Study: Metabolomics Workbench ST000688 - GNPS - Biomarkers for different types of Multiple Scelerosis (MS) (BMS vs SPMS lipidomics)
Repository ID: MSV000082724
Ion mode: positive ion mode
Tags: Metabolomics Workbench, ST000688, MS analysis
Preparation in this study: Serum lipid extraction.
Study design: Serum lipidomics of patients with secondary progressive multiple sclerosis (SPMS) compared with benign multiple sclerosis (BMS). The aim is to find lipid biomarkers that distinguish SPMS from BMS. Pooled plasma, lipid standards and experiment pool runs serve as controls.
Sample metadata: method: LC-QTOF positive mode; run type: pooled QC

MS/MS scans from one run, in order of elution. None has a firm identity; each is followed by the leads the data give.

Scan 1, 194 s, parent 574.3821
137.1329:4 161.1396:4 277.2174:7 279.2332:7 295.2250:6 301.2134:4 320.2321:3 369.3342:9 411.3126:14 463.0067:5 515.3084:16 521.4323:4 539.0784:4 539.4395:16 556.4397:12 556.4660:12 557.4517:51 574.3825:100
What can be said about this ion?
Ion formula probably C28H58NNaO7P+. This scan alone may not settle the call.

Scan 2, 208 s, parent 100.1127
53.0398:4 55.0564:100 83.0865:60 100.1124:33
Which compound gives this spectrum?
The ion is C6H14N+. This scan alone may not settle the call. Some main peaks are unassigned, so the spectrum may be mixed.

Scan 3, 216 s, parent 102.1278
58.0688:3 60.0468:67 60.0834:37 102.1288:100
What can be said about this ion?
Ion formula probably C6H16N+.

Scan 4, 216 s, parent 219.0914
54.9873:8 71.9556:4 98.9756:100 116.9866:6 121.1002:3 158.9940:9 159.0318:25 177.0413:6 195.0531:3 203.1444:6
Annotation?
Likely metal adduct ion. Confidence 0.71.

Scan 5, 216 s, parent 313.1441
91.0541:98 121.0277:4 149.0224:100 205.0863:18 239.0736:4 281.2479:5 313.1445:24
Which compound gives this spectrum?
Tentatively Benzyl butyl phthalate, CCCCOC(=O)c1ccccc1C(=O)OCc1ccccc1 or a related isomer (C19H20O4, [M+H]+). Class: Benzene and substituted derivatives. Confidence 0.58.
Peak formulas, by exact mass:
  313.1445 C19H21O4+ (precursor)
  205.0863 C12H13O3+
  149.0224 C8H5O3+
  121.0277 C7H5O2+
  91.0541 C7H7+
Candidates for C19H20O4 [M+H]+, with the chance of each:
  Benzyl butyl phthalate, CCCCOC(=O)c1ccccc1C(=O)OCc1ccccc1 (0.58)
  something else (0.42)

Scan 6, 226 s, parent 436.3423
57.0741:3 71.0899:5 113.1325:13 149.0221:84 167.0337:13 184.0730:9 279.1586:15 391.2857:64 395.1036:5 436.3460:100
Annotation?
Losses from the precursor: C2H7N to 391.2857. By mass alone: 113.1325 C8H17+.

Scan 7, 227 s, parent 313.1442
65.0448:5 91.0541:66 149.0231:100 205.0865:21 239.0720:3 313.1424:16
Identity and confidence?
Tentatively Benzyl butyl phthalate, CCCCOC(=O)c1ccccc1C(=O)OCc1ccccc1 or a related isomer (C19H20O4, [M+H]+). Class: Benzene and substituted derivatives. Confidence 0.58.
Peak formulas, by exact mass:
  313.1424 C19H21O4+ (precursor)
  205.0865 C12H13O3+
  149.0231 C8H5O3+
  91.0541 C7H7+
Candidates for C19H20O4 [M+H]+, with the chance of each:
  Benzyl butyl phthalate, CCCCOC(=O)c1ccccc1C(=O)OCc1ccccc1 (0.58)
  something else (0.42)

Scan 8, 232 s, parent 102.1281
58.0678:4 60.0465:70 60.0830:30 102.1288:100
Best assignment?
Ion formula probably C6H16N+.

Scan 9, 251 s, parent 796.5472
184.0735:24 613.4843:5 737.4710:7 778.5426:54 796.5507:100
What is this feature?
Ion formula probably C44H79NO9P+. Confidence 0.58.
Peak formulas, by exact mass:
  796.5507 C44H79NO9P+ (precursor)
  778.5426 C44H77NO8P+ (loss of H2O)
  737.4710 C41H70O9P+ (loss of C3H9N)
  184.0735 C5H15NO4P+

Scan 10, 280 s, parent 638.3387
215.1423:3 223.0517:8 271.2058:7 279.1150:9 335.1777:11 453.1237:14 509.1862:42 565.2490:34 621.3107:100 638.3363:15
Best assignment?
Ion formula probably C33H54NO7P2+. Confidence 0.59.
Peak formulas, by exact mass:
  638.3363 C33H54NO7P2+ (precursor)
  621.3107 C33H51O7P2+ (loss of NH3)
  565.2490 C29H43O7P2+ (loss of C4H11N)
  509.1862 C25H35O7P2+
  453.1237 C21H27O7P2+
  271.2058 C19H27O+
  223.0517 C11H12O3P+
Candidates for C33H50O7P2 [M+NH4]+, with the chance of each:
  CC(C)(C)c1ccc(OP2OCC3(CO2)COP(=O)(Oc2ccc(C(C)(C)C)cc2C(C)(C)C)OC3)c(C(C)(C)C)c1 (0.39)
  something else (0.61)

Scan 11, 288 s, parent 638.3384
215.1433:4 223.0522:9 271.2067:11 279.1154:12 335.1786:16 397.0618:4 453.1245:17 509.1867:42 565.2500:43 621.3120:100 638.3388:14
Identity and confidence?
Ion formula probably C33H54NO7P2+. Confidence 0.59.
Peak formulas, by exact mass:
  638.3388 C33H54NO7P2+ (precursor)
  621.3120 C33H51O7P2+ (loss of NH3)
  565.2500 C29H43O7P2+ (loss of C4H11N)
  509.1867 C25H35O7P2+
  453.1245 C21H27O7P2+
  271.2067 C19H27O+
  223.0522 C11H12O3P+
  215.1433 C15H19O+
Candidates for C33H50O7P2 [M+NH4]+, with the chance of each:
  CC(C)(C)c1ccc(OP2OCC3(CO2)COP(=O)(Oc2ccc(C(C)(C)C)cc2C(C)(C)C)OC3)c(C(C)(C)C)c1 (0.39)
  something else (0.61)

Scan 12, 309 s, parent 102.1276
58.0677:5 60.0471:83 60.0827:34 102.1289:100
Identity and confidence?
Ion formula probably C6H16N+.

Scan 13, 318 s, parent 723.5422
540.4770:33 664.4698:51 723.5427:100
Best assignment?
A weak lead: SM 34:2;O2, C39H77N2O6P, [M+Na]+. Confidence 0.55.
Peak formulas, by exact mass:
  723.5427 C39H77N2NaO6P+ (precursor)
  664.4698 C36H68NNaO6P+ (loss of C3H9N)

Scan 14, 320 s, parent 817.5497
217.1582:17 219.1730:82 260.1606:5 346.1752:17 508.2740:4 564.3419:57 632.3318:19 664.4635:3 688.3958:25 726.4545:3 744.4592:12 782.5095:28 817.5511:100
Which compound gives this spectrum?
Likely formula C48H69N3O7 ([M+NH4]+, ion C48H73N4O7+). Class: Benzene and substituted derivatives. Confidence 0.74.
Peak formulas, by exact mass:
  817.5511 C48H73N4O7+ (precursor)
  782.5095 C48H68N3O6+ (loss of H2O + NH3)
  744.4592 C44H62N3O7+ (loss of C4H11N)
  688.3958 C40H54N3O7+
  664.4635 C40H62N3O5+
  632.3318 C36H46N3O7+
  564.3419 C33H46N3O5+
  346.1752 C18H24N3O4+
  260.1606 C11H22N3O4+
  217.1582 C15H21O+
Candidates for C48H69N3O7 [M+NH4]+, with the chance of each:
  CC(C)(C)c1cc(Cn2c(=O)n(Cc3cc(C(C)(C)C)c(O)c(C(C)(C)C)c3)c(=O)n(C(O)c3cc(C(C)(C)C)c(O)c(C(C)(C)C)c3)c2=O)cc(C(C)(C)C)c1O (in silico) (0.12)
  CC(C)(C)c1cc(Cn2c(=O)n(Cc3cc(C(C)(C)C)c(O)c(C(C)(C)C)c3)c(=O)n(Cc3cc(C(C)(C)C)c(O)c(C(C)(C)CO)c3)c2=O)cc(C(C)(C)C)c1O (in silico) (0.04)
  something else (0.84)

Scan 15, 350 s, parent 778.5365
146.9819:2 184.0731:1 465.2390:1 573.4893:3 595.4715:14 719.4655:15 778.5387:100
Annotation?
Ion formula probably C42H78NNaO8P+. Class: Glycerophospholipids. Confidence 0.51.
Peak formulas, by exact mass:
  778.5387 C42H78NNaO8P+ (precursor)
  719.4655 C39H69NaO8P+ (loss of C3H9N)
  465.2390 C23H39NaO6P+
  146.9819 C2H5NaO4P+
